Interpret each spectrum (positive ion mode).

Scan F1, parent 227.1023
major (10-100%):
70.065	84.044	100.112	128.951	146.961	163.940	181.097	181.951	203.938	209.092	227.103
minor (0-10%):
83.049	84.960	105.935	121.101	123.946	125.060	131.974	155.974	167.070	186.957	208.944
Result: Tentatively Cyclo(Pro-Glu), O=C(O)CCC1NC(=O)C2CCCN2C1=O or a related isomer (C10H14N2O4, [M+H]+). Class: Carboxylic acids and derivatives. Confidence 0.50. tR 0.5 min.
Peaks:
- 70.065 = C4H8N+ (loss of C6H7NO4)
- 83.049 = C5H7O+ (loss of C5H8N2O3)
- 84.044 = C4H6NO+ (loss of C6H9NO3)
- 121.101 = C9H13+ (loss of CH2N2O4)
- 125.060 = C7H9O2+ (loss of C3H6N2O2)
- 167.070 = C9H11O3+ (loss of CH4N2O)
- 181.097 = C9H13N2O2+ (loss of CH2O2)
- 209.092 = C10H13N2O3+ (loss of H2O)
- 227.103 = C10H15N2O4+ (precursor)
Structure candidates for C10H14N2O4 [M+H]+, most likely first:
- Cyclo(Pro-Glu), O=C(O)CCC1NC(=O)C2CCCN2C1=O: 50%
- O=C1C2C(O)CCN2C(=O)C2(O)CCCN12 (in silico): 3%
- something else: 47%

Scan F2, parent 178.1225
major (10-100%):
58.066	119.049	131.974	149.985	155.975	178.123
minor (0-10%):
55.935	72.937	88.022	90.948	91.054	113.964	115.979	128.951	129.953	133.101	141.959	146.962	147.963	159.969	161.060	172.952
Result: The ion is C11H16NO+. tR 0.5 min.

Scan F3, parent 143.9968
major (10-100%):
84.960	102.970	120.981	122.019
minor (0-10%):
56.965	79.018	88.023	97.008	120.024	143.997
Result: Reads as inorganic or metal-containing ion. Confidence 0.80. tR 0.5 min.

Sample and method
Sample origin: Homo sapiens
Instrument: Q Exactive
Study design: Study assesses how swabs used for collecting fecal samples affect LC-MS metabolomics. Swab types S1, S2 and S3 were extracted with water, ethanol or methanol at different concentrations, alongside swab-free blanks and fecal dilution series.
Dose: 50 mg feces
Method: C18 RP-UHPLC Q Exactive positive
Dilution factor: DF100
Material: feces
Data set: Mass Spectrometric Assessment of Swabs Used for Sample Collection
